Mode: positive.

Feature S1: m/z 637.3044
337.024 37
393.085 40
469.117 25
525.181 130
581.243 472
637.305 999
Losses from the precursor: C4H8 to 581.243. Best ion formula, uncertain: C33H51O8P2+. This ion alone may not settle the call. Confidence 0.73. It comes off at 162 s.

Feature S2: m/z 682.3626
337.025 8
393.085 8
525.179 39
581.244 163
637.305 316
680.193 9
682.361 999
Losses from the precursor: C2H7N to 637.305. Ranked ion formulas (unconfirmed): C31H56NO15+ (score 0.21, explains 89%). It comes off at 155 s.

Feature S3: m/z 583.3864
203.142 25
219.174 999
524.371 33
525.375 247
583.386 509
Best ion formula, uncertain: C33H51N4O5+. Confidence 0.57. It comes off at 145 s.
Ranked candidates for C33H47N3O5 [M+NH4]+: CC(C)(C)c1cc(Cn2c(=O)[nH]c(=O)n(Cc3cc(C(C)(C)C)c(O)c(C(C)(C)C)c3)c2=O)cc(C(C)(C)C)c1O: 46%; other: 54%

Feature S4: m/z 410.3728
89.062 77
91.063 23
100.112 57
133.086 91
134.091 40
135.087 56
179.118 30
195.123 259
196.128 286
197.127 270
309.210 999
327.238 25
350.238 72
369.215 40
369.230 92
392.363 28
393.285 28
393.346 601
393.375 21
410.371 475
Losses from the precursor: NH3 to 393.346. Small ions: 100.112 C6H14N+. It comes off at 156 s.

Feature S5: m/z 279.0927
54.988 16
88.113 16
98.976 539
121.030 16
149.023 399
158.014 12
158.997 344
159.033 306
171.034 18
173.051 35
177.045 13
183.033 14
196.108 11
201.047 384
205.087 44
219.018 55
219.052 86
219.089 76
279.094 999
Reads as metal adduct ion. Confidence 0.56. It comes off at 166 s.

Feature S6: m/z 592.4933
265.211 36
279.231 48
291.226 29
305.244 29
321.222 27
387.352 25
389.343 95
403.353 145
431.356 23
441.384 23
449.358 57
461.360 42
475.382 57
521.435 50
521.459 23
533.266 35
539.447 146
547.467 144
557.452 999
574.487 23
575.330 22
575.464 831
Losses from the precursor: NH3 to 575.464. Likely formula C36H62O5 ([M+NH4]+, ion C36H66NO5+). It comes off at 159 s.

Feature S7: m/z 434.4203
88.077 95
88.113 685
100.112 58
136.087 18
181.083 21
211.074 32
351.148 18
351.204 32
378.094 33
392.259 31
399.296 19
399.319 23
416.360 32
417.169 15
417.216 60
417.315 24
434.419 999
Small ions: 100.112 C6H14N+, 88.113 C5H14N+. It comes off at 162 s.

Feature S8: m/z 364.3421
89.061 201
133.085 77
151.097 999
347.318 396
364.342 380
[M+NH4]+ of C20H42O4; probably 2-[2-(2-tetradecoxyethoxy)ethoxy]ethanol, CCCCCCCCCCCCCCOCCOCCOCCO or a near isomer. Class: Organooxygen compounds. Confidence 0.72. It comes off at 159 s.
Ranked candidates for C20H42O4 [M+NH4]+: 2-[2-(2-tetradecoxyethoxy)ethoxy]ethanol, CCCCCCCCCCCCCCOCCOCCOCCO: 72%; other: 28%

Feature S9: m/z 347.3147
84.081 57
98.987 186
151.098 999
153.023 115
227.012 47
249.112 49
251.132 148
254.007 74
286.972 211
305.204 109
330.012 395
Ion formula C20H43O4+; adduct and structure open. A better scan would help confirm this. It comes off at 159 s.

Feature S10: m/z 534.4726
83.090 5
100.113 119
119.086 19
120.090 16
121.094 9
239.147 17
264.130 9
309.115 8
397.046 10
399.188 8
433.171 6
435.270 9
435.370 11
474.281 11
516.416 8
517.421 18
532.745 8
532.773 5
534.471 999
Small ions: 119.086 C9H11+, 100.113 C6H14N+. It comes off at 151 s.

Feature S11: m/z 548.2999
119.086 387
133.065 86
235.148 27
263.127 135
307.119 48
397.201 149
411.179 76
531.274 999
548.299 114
Losses from the precursor: NH3 to 531.274. Likely formula C33H38O6 ([M+NH4]+, ion C33H42NO6+). Confidence 0.90. It comes off at 154 s.

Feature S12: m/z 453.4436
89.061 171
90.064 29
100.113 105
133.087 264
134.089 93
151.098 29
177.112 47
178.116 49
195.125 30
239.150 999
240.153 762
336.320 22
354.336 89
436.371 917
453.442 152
Small ions: 133.087 C6H13O3+, 100.113 C6H14N+, 89.061 C4H9O2+. Possible markers: 133.087 (polyethylene glycol unit), 89.061 (polyethylene glycol unit). It comes off at 154 s.

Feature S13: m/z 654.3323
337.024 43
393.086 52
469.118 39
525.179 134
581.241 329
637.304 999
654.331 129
Losses from the precursor: NH3 to 637.304. Tentatively CC(C)(C)c1ccc(OP2(=O)OCC3(CO2)COP(=O)(Oc2ccc(C(C)(C)C)cc2C(C)(C)C)OC3)c(C(C)(C)C)c1 (C33H50O8P2, [M+NH4]+). Confidence 0.63. It comes off at 159 s.
Ranked candidates for C33H50O8P2 [M+NH4]+: CC(C)(C)c1ccc(OP2(=O)OCC3(CO2)COP(=O)(Oc2ccc(C(C)(C)C)cc2C(C)(C)C)OC3)c(C(C)(C)C)c1: 63%; other: 37%

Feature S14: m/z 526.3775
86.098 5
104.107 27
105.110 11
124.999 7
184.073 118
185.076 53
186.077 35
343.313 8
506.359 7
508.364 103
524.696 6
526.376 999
Losses from the precursor: H2O to 508.364. Small ions: 104.107 C5H14NO+. Possible markers: 104.107 (choline). It comes off at 144 s.

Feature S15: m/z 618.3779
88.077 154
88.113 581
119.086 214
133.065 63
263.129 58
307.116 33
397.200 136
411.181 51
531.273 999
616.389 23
Small ions: 119.086 C9H11+, 88.113 C5H14N+, 88.077 C4H10NO+. Ranked ion formulas (unconfirmed): C38H52NO6+ (score 0.08, explains 97%). It comes off at 155 s.

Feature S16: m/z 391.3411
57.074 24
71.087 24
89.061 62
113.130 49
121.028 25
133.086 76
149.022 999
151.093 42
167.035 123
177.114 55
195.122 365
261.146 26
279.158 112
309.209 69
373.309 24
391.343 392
Ion formula C22H47O5+; adduct and structure open. A better scan would help confirm this. It comes off at 156 s.

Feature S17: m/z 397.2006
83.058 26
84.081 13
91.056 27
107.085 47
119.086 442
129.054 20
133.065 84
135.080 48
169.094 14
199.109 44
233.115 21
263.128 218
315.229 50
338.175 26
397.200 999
Ion formula C24H29O5+; adduct and structure open. Confidence 0.94. It comes off at 156 s.
Ranked candidates for C24H30O6 [M+H-H2O]+: Dimethyldibenzylidene sorbitol, Cc1ccc(C2OC3COC(c4ccc(C)c(C)c4)OC3C(C(O)CO)O2)cc1C: 21%; Cc1ccc(C)c(C2OC3COC(c4cc(C)ccc4C)OC3C(C(O)CO)O2)c1: 4%; other: 75%

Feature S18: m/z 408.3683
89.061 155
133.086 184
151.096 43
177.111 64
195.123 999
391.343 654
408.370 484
Losses from the precursor: NH3 to 391.343. Tentatively 2-[2-[2-(2-tetradecoxyethoxy)ethoxy]ethoxy]ethanol, CCCCCCCCCCCCCCOCCOCCOCCOCCO or a related isomer (C22H46O5, [M+NH4]+). Class: Organooxygen compounds. Confidence 0.51. It comes off at 153 s.
Ranked candidates for C22H46O5 [M+NH4]+: 2-[2-[2-(2-tetradecoxyethoxy)ethoxy]ethoxy]ethanol, CCCCCCCCCCCCCCOCCOCCOCCOCCO: 51%; other: 49%

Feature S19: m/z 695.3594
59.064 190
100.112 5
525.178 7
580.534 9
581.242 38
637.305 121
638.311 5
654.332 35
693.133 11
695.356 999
Best ion formula, uncertain: C35H57N2O8P2+. This ion alone may not settle the call. Confidence 0.75. It comes off at 152 s.

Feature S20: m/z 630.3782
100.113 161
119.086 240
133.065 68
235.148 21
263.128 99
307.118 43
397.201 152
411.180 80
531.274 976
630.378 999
Small ions: 119.086 C9H11+, 100.113 C6H14N+. Ranked ion formulas (unconfirmed): C32H57NO9P+ (score 0.33, explains 97%); C39H52NO6+ (score 0.12, explains 95%). It comes off at 155 s.

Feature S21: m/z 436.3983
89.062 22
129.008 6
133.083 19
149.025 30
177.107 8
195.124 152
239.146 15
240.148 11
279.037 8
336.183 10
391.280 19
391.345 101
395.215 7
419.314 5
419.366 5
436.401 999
Best ion formula, uncertain: C24H54NO5+. A better scan would help confirm this. It comes off at 154 s.

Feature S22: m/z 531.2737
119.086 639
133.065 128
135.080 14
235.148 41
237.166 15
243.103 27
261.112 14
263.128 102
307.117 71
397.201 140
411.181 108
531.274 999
Best ion formula, uncertain: C33H39O6+. This ion alone may not settle the call. Confidence 0.88. It comes off at 154 s.

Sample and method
Organism: Homo sapiens
Treatment: peak exercise
Material: plasma
Clinical group: scleroderma with PAH
Method: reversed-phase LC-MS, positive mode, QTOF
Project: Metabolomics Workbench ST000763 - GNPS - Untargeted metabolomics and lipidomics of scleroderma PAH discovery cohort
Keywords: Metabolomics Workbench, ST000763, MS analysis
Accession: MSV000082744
